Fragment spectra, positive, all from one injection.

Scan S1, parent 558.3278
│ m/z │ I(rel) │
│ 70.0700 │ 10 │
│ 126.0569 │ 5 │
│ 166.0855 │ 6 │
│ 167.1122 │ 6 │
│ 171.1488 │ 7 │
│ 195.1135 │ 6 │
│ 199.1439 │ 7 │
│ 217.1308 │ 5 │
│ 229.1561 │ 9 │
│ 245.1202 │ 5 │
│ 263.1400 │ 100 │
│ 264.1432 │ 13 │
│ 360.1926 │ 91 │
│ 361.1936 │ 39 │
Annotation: Likely CC(C)C(N)C(=O)NC(C(=O)N1CCCC1C(=O)N1CCCC1C(=O)NC(Cc1ccccc1)C(=O)O)C(C)C or a close isomer (C29H43N5O6, [M+H]+). Likely class: Polypeptides. tR 159 s.
Chance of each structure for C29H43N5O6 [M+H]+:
CC(C)C(N)C(=O)NC(C(=O)N1CCCC1C(=O)N1CCCC1C(=O)NC(Cc1ccccc1)C(=O)O)C(C)C: 75%
none of these: 25%
Peak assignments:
166.0855 C9H12NO2+
167.1122 C4H15N4O3+
171.1488 C9H19N2O+
195.1135 C10H15N2O2+
199.1439 C10H19N2O2+
360.1926 C19H26N3O4+

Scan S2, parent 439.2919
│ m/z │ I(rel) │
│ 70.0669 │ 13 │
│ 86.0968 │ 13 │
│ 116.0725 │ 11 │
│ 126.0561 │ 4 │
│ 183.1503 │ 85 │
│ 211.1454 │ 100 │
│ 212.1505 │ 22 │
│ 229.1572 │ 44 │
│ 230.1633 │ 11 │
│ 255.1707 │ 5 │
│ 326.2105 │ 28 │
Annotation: C22H39N4O5+; most likely C22H38N4O5 as [M+H]+. No structure assigned. Likely class: Polypeptides. This scan alone may not settle the call. tR 161 s.
Peak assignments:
70.0669 C4H8N+
86.0968 C5H12N+
116.0725 C5H10NO2+
126.0561 C6H8NO2+
183.1503 C10H19N2O+
211.1454 C11H19N2O2+
255.1707 C13H23N2O3+

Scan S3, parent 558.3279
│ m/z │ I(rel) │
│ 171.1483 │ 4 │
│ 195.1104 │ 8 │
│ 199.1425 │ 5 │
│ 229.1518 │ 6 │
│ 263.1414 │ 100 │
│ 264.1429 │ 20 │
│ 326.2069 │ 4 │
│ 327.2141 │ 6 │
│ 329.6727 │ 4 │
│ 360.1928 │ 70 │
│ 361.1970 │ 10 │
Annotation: Likely CC(C)C(N)C(=O)NC(C(=O)N1CCCC1C(=O)N1CCCC1C(=O)NC(Cc1ccccc1)C(=O)O)C(C)C or a close isomer (C29H43N5O6, [M+H]+). Likely class: Polypeptides. tR 163 s.
Chance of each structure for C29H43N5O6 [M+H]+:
CC(C)C(N)C(=O)NC(C(=O)N1CCCC1C(=O)N1CCCC1C(=O)NC(Cc1ccccc1)C(=O)O)C(C)C: 74%
none of these: 26%
Peak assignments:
171.1483 C9H19N2O+
360.1928 C19H26N3O4+

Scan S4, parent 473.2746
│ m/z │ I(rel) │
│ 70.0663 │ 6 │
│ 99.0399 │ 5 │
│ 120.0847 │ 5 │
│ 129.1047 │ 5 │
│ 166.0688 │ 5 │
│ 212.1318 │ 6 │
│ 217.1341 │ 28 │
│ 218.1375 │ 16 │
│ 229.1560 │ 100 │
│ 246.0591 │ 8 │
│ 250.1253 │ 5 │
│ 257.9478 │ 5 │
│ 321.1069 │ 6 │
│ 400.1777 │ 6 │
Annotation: C25H37N4O5+; most likely C25H36N4O5 as [M+H]+. No structure assigned. Likely class: Polypeptides. This scan alone may not settle the call. tR 164 s.
Chance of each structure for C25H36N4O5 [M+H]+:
CCC(C)C(NC(=O)C1CCCN1C(=O)C(Cc1ccccc1)NC(=O)C1CCCN1)C(=O)O (in silico): 15%
CC(C)CC(NC(=O)C1CCCN1C(=O)C(Cc1ccccc1)NC(=O)C1CCCN1)C(=O)O (in silico): 3%
none of these: 82%
Peak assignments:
70.0663 C4H8N+
217.1341 C13H17N2O+
218.1375 C10H20NO4+
250.1253 C17H16NO+

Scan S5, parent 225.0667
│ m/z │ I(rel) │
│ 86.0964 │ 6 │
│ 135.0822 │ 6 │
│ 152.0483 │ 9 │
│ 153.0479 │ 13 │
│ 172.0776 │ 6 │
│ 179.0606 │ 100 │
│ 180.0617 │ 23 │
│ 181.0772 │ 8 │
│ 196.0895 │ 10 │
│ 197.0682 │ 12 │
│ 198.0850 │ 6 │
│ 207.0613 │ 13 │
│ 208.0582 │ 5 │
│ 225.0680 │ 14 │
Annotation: [M+H]+ of C13H8N2O2, probably phenazine-1-carboxylic acid, O=C(O)c1cccc2nc3ccccc3nc12. Likely class: Diazanaphthalenes. This scan alone may not settle the call. tR 172 s.
Chance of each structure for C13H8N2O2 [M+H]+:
phenazine-1-carboxylic acid, O=C(O)c1cccc2nc3ccccc3nc12: 90%
none of these: 10%
Peak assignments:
152.0483 C11H6N+
179.0606 C12H7N2+
181.0772 C12H9N2+
225.0680 C13H9N2O2+ (precursor)

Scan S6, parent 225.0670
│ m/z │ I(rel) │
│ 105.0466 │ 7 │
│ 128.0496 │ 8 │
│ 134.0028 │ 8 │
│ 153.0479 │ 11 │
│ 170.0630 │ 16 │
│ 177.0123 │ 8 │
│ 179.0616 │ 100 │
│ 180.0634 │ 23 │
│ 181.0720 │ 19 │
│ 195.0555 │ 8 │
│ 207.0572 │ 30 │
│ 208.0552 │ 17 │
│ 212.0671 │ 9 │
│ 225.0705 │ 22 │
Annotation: [M+H]+ of C13H8N2O2, probably phenazine-1-carboxylic acid, O=C(O)c1cccc2nc3ccccc3nc12. Likely class: Diazanaphthalenes. This scan alone may not settle the call. tR 174 s.
Chance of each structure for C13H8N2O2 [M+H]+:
phenazine-1-carboxylic acid, O=C(O)c1cccc2nc3ccccc3nc12: 87%
none of these: 13%
Peak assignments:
128.0496 C9H6N+
179.0616 C12H7N2+
195.0555 C12H7N2O+
207.0572 C13H7N2O+

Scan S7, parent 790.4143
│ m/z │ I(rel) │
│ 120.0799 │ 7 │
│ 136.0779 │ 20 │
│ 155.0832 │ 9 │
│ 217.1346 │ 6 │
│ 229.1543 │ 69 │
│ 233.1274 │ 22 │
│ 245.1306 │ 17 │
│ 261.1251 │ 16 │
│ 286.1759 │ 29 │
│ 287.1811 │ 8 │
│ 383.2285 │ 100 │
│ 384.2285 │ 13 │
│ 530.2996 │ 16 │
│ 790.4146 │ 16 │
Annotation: Likely CCC(C)C(NC(=O)C1CCCN1C(=O)CNC(=O)C1CCCN1C(=O)C(Cc1ccccc1)NC(=O)C1CCCN1C(=O)C(N)Cc1ccc(O)cc1)C(=O)O or a close isomer (C41H55N7O9, [M+H]+). tR 176 s.
Chance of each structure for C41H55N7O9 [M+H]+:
CCC(C)C(NC(=O)C1CCCN1C(=O)CNC(=O)C1CCCN1C(=O)C(Cc1ccccc1)NC(=O)C1CCCN1C(=O)C(N)Cc1ccc(O)cc1)C(=O)O: 70%
none of these: 30%
Peak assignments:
120.0799 C8H10N+
155.0832 C7H11N2O2+
217.1346 C13H17N2O+
229.1543 C11H21N2O3+
233.1274 C13H17N2O2+
790.4146 C41H56N7O9+ (precursor)

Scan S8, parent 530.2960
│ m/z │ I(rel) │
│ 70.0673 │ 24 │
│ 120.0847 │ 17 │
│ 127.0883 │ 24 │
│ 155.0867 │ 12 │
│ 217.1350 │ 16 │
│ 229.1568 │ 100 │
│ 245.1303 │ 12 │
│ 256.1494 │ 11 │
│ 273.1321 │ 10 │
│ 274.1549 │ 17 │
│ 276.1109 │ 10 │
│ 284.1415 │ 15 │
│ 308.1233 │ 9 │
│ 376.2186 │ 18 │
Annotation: [M+H]+ of C27H39N5O6; a weak lead is CCC(C)C(NC(=O)C1CCCN1C(=O)CNC(=O)C1CCCN1C(=O)C(N)Cc1ccccc1)C(=O)O or something close to it. Likely class: Polypeptides. This scan alone may not settle the call. tR 178 s.
Chance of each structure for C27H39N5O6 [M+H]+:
CCC(C)C(NC(=O)C1CCCN1C(=O)CNC(=O)C1CCCN1C(=O)C(N)Cc1ccccc1)C(=O)O: 33%
CC(C)CC(NC(=O)C1CCCN1C(=O)CNC(=O)C1CCCN1C(=O)C(N)Cc1ccccc1)C(=O)O (in silico): 7%
CCC(C)C(NC(=O)C1CCCN1C(=O)C(Cc1ccccc1)NC(=O)C1CCCN1C(=O)CN)C(=O)O: 3%
none of these: 57%
Peak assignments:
127.0883 C6H11N2O+
155.0867 C12H11+
217.1350 C13H17N2O+
256.1494 C8H22N3O6+
274.1549 C15H20N3O2+
308.1233 C14H18N3O5+

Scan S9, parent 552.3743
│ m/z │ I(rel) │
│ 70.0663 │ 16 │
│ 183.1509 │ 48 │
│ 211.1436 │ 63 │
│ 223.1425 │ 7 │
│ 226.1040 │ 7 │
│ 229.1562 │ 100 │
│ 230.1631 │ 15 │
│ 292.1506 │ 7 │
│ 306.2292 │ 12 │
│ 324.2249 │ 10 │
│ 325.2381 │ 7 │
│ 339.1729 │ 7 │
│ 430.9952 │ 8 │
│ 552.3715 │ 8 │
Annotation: C28H50N5O6+; most likely C28H49N5O6 as [M+H]+. No structure assigned. tR 178 s.
Chance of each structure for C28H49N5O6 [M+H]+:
CCC(C)C(N)C(=O)N1CCCC1C(=O)NC(C(=O)N1CCCC1C(=O)NC(C(=O)O)C(C)CC)C(C)CC (in silico): 15%
none of these: 85%
Peak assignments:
70.0663 C4H8N+
183.1509 C10H19N2O+
211.1436 C11H19N2O2+
226.1040 C6H16N3O6+
292.1506 C11H22N3O6+
325.2381 C19H33O4+
552.3715 C28H50N5O6+ (precursor)

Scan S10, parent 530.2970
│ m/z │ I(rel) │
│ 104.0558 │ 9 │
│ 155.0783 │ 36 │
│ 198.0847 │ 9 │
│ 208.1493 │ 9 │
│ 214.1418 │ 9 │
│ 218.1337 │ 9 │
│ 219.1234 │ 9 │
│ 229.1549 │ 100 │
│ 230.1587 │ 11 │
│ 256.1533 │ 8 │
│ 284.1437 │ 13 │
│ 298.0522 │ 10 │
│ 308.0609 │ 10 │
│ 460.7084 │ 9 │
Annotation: [M+H]+ of C27H39N5O6; a weak lead is CCC(C)C(NC(=O)C1CCCN1C(=O)CNC(=O)C1CCCN1C(=O)C(N)Cc1ccccc1)C(=O)O or something close to it. Likely class: Polypeptides. This scan alone may not settle the call. tR 180 s.
Chance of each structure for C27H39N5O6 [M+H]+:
CCC(C)C(NC(=O)C1CCCN1C(=O)CNC(=O)C1CCCN1C(=O)C(N)Cc1ccccc1)C(=O)O: 33%
CC(C)CC(NC(=O)C1CCCN1C(=O)CNC(=O)C1CCCN1C(=O)C(N)Cc1ccccc1)C(=O)O (in silico): 7%
CCC(C)C(NC(=O)C1CCCN1C(=O)C(Cc1ccccc1)NC(=O)C1CCCN1C(=O)CN)C(=O)O: 3%
none of these: 57%
Peak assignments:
229.1549 C11H21N2O3+
284.1437 C21H18N+
308.0609 C11H10N5O6+

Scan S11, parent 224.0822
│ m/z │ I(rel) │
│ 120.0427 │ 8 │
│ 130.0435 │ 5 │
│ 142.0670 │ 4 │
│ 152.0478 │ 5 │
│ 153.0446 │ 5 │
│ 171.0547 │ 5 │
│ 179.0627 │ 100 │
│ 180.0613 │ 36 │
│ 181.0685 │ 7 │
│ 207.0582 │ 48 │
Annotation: C13H9N3O, seen as [M+H]+; assigned to phenazine-1-carboxamide, NC(=O)c1cccc2nc3ccccc3nc12. Much of the strong signal is not assigned to this ion. tR 182 s.

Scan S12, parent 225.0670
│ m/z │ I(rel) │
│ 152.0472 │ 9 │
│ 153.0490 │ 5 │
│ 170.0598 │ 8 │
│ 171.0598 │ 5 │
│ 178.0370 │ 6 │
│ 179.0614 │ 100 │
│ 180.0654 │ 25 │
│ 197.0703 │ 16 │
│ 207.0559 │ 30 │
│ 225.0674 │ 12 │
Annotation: C13H8N2O2, seen as [M+H]+; assigned to phenazine-1-carboxylic acid, O=C(O)c1cccc2nc3ccccc3nc12. Likely class: Diazanaphthalenes. This scan alone may not settle the call. tR 194 s.
Chance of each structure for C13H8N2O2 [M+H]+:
phenazine-1-carboxylic acid, O=C(O)c1cccc2nc3ccccc3nc12: 93%
none of these: 7%
Peak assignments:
170.0598 C11H8NO+
179.0614 C12H7N2+
197.0703 C12H9N2O+
207.0559 C13H7N2O+
225.0674 C13H9N2O2+ (precursor)

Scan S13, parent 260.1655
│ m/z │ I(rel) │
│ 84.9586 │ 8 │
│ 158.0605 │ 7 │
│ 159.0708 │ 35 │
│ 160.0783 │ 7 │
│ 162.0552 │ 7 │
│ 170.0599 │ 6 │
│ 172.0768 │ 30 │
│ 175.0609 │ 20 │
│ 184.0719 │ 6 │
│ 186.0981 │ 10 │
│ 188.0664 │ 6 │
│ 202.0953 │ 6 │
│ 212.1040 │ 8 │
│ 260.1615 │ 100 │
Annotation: C16H22NO2+; most likely C16H21NO2 as [M+H]+. No structure assigned. tR 196 s.

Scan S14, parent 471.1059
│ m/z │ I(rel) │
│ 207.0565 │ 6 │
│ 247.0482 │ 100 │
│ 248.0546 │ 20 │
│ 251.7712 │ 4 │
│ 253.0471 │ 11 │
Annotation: Tentative composition C26H16N4NaO4+. This scan alone may not settle the call. tR 205 s.
Peak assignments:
207.0565 C13H7N2O+

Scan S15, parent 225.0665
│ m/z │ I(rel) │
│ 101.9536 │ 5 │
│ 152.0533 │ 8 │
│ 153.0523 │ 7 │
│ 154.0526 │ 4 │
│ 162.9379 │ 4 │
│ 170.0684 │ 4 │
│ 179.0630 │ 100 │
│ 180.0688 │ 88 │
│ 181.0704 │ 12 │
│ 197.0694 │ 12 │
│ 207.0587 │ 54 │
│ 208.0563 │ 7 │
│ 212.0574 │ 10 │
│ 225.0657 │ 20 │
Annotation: Ion formula C13H9N2O2+; adduct and structure open. This scan alone may not settle the call. tR 211 s.

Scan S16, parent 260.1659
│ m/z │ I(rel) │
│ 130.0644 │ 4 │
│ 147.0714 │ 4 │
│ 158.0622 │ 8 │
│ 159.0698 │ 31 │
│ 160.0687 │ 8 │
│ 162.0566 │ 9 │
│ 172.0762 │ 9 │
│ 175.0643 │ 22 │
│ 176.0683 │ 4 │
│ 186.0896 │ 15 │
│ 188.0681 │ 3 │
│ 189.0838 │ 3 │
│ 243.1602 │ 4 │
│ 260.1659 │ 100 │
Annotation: Probably not a sample metabolite as such: calcium adduct ion, CaC15H26N+. tR 213 s.

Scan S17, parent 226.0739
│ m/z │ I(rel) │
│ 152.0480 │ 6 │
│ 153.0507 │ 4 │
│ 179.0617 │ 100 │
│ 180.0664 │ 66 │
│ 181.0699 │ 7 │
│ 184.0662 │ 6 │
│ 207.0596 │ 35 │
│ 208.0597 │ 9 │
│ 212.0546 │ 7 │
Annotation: Probably not a sample metabolite as such: calcium adduct ion, CaC6H18O6+. This scan alone may not settle the call. tR 213 s.

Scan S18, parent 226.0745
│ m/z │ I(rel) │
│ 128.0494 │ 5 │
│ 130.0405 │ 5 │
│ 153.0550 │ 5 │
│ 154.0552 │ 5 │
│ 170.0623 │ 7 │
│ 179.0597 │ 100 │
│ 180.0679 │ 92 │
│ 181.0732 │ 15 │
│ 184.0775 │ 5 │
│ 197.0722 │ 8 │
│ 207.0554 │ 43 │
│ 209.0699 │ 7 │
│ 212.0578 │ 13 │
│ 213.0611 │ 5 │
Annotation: Probably not a sample metabolite as such: calcium adduct ion, CaC6H18O6+. This scan alone may not settle the call. tR 215 s.

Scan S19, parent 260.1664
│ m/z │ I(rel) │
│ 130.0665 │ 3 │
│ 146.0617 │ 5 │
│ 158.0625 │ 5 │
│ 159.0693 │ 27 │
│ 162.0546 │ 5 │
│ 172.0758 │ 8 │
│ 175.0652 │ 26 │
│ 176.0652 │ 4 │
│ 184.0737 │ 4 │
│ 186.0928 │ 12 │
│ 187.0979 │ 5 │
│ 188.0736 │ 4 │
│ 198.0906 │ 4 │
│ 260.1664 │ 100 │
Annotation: Probably not a sample metabolite as such: calcium adduct ion, CaC15H26N+. tR 217 s.

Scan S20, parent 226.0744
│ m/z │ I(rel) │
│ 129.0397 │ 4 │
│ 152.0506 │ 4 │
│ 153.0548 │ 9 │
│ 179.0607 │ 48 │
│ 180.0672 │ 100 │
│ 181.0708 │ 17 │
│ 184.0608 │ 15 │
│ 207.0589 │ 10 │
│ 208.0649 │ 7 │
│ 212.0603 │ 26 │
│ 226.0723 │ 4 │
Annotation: Probably not a sample metabolite as such: calcium adduct ion, CaC6H18O6+. This scan alone may not settle the call. tR 217 s.

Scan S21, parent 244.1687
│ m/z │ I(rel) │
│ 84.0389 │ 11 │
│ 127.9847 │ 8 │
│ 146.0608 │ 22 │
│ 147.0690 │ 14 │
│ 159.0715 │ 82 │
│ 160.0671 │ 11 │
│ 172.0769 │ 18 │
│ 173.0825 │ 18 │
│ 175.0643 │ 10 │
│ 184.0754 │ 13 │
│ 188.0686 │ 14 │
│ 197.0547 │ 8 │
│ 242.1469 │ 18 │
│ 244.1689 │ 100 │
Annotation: C16H22NO+; most likely C16H21NO as [M+H]+. No structure assigned. tR 219 s.

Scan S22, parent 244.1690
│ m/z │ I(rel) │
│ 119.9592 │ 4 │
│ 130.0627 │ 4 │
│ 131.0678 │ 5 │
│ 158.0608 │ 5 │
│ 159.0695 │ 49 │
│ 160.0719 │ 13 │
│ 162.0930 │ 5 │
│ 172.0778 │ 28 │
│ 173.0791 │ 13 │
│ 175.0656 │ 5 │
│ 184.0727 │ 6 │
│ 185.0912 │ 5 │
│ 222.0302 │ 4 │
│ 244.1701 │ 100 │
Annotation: Tentative composition C16H22NO+. This scan alone may not settle the call. tR 221 s.

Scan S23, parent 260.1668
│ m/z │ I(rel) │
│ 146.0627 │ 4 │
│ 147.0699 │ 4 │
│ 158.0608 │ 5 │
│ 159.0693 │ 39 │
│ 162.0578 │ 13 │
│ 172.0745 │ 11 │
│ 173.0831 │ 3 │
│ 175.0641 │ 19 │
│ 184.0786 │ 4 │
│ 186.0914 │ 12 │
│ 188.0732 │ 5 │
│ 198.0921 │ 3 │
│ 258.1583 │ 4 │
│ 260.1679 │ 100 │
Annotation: Probably not a sample metabolite as such: calcium adduct ion, CaC15H26N+. tR 224 s.

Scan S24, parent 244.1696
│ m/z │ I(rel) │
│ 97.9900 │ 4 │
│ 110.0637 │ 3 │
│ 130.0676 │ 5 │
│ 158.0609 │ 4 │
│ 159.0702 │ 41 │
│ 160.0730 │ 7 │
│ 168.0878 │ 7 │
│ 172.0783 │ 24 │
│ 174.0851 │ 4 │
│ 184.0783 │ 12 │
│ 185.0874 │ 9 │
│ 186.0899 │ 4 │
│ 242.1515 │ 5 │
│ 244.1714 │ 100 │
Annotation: Tentative composition C16H22NO+. This scan alone may not settle the call. tR 224 s.

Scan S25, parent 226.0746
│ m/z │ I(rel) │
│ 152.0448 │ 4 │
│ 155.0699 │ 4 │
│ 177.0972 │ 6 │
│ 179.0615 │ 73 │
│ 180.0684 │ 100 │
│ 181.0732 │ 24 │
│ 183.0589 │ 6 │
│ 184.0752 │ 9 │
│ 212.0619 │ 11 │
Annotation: Probably not a sample metabolite as such: calcium adduct ion, CaC6H18O6+. This scan alone may not settle the call. tR 226 s.

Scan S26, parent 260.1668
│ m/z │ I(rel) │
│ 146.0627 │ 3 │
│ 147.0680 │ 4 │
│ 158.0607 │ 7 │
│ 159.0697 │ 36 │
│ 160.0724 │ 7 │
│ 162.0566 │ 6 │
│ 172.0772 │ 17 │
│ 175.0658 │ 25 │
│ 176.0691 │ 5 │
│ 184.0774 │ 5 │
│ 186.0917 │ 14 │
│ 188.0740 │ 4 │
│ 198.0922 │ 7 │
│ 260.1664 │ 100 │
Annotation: Probably not a sample metabolite as such: calcium adduct ion, CaC15H26N+. tR 228 s.

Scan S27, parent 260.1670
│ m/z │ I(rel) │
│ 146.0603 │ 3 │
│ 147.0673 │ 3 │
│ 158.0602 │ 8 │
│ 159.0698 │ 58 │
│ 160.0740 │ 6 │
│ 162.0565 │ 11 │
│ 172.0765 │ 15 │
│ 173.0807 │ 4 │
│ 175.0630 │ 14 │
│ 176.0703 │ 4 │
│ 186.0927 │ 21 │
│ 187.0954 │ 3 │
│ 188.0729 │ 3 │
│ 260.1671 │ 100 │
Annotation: Probably not a sample metabolite as such: calcium adduct ion, CaC15H26N+. tR 234 s.

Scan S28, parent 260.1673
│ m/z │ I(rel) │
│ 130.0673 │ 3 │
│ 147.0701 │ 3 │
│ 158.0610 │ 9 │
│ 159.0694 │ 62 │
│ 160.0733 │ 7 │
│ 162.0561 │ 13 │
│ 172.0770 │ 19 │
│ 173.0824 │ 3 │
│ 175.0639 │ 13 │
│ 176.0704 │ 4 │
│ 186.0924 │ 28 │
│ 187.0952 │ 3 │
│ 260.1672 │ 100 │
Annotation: Probably not a sample metabolite as such: calcium adduct ion, CaC15H26N+. tR 236 s.

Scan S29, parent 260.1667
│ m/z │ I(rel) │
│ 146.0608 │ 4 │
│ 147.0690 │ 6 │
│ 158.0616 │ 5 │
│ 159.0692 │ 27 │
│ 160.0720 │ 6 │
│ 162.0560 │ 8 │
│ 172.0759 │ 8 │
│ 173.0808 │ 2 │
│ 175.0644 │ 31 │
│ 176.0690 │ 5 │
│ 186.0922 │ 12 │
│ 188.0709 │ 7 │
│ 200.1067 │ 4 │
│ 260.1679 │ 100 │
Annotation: Probably not a sample metabolite as such: calcium adduct ion, CaC15H26N+. tR 238 s.

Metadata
Sample origin: Pseudomonas aeruginosa
Acquired on: microTOF LC
Preparation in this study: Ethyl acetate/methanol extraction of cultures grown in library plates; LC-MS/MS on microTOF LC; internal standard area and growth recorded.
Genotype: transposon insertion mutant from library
Extract: ethyl acetate/methanol
Strain: PA14
Dataset: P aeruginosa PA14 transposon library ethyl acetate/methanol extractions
Keywords: proteomics
